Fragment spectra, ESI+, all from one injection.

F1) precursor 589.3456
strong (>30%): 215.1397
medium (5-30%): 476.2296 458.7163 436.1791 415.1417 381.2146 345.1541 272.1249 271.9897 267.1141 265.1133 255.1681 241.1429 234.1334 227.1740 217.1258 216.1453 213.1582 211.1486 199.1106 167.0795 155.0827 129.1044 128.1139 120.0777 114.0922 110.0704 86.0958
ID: By mass alone: 114.0922 C6H12NO+, 110.0704 C5H8N3+, 86.0958 C5H12N+. Retention time: 180 s.

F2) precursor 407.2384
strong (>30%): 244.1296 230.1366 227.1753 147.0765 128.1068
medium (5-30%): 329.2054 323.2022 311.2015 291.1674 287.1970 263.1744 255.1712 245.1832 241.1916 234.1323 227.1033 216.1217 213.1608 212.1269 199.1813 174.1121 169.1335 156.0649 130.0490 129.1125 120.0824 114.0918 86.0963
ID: Precursor loses C6H12O6 to 227.1753. By mass alone: 147.0765 C5H11N2O3+, 130.0490 C5H8NO3+, 114.0918 C6H12NO+, 86.0963 C5H12N+. Retention time: 168 s.

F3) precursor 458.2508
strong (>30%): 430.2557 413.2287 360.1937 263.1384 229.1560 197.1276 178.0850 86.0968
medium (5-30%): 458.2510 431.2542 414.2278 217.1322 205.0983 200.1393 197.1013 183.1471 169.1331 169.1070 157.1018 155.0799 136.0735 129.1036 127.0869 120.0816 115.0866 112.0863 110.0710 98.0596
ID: Precursor loses CO to 430.2557, CH3NO to 413.2287. By mass alone: 157.1018 C12H13+, 127.0869 C6H11N2O+, 120.0816 C8H10N+, 115.0866 C5H11N2O+, 112.0863 C5H10N3+, 110.0710 C5H8N3+, 86.0968 C5H12N+. Retention time: 155 s.

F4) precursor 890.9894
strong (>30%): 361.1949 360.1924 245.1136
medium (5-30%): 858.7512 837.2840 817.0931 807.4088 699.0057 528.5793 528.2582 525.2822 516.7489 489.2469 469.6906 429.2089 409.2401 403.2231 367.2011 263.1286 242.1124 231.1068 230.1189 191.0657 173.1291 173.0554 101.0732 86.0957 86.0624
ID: By mass alone: 173.0554 C6H9N2O4+, 86.0957 C5H12N+. Retention time: 215 s.

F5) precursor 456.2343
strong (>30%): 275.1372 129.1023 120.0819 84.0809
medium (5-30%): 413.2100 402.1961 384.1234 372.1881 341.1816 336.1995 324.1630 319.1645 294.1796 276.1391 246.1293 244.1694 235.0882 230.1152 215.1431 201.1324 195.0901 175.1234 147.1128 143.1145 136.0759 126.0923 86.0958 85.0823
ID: Precursor loses C6H10O5 to 294.1796. By mass alone: 147.1128 C6H15N2O2+, 136.0759 C8H10NO+, 126.0923 C7H12NO+, 86.0958 C5H12N+, 84.0809 C5H10N+. Retention time: 105 s.

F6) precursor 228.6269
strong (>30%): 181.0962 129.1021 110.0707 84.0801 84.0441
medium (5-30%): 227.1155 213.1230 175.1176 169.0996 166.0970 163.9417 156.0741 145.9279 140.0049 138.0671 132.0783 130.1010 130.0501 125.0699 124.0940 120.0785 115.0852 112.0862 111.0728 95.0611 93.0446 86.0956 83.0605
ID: Unassigned. Retention time: 61 s.

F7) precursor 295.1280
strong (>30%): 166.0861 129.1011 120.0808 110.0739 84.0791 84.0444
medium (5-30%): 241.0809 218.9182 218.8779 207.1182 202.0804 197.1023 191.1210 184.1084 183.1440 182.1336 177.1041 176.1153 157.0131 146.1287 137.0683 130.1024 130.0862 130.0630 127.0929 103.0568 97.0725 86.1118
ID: C14H19N2O5+; most likely C14H18N2O5 as [M+H]+. No structure assigned. Retention time: 131 s.

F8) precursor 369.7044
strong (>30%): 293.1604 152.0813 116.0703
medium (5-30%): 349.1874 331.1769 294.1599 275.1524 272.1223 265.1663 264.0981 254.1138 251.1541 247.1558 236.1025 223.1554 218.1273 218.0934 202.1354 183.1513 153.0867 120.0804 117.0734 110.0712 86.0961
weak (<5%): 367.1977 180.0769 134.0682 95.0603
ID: By mass alone: 152.0813 C7H10N3O+, 120.0804 C8H10N+, 116.0703 C5H10NO2+, 86.0961 C5H12N+. Retention time: 159 s.

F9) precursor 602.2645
strong (>30%): 414.1973 244.1288 [C10H18N3O4+] 171.0762 [C7H11N2O3+]
medium (5-30%): 602.2632 [C29H40N5O7S+ precursor] 549.0549 524.8910 484.2924 [C26H38N5O4+] 470.1098 454.1970 444.5266 433.1275 415.2014 392.1594 386.1055 [C20H20NO5S+] 349.1661 336.0316 301.1491 297.1549 [C13H21N4O4+] 286.1358 282.1049 260.1339 251.0677 230.1497 [C10H20N3O3+] 227.1023 [C10H15N2O4+] 211.1035 [C5H15N4O5+] 198.1159 143.0825 130.0466
ID: Ion formula probably C29H40N5O7S+. This ion alone may not settle the call. Retention time: 132 s.

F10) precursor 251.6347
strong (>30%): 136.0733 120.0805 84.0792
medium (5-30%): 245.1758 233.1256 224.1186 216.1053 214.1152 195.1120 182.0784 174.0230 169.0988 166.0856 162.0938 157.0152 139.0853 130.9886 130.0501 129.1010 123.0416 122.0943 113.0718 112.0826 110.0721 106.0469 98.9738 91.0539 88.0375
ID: No confident match or formula. Retention time: 130 s.

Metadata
Source given for the study: multiple bacteria species
Acquired on: maXis
This injection: material: bacterial culture; time: 72 h anaerobic incubation; medium: reinforced clostridial medium with bile salts; strain: Clostridium sp. HGF2; extract: methanol; method: polar C18 reverse phase, positive ESI, maXis Q-ToF
Title: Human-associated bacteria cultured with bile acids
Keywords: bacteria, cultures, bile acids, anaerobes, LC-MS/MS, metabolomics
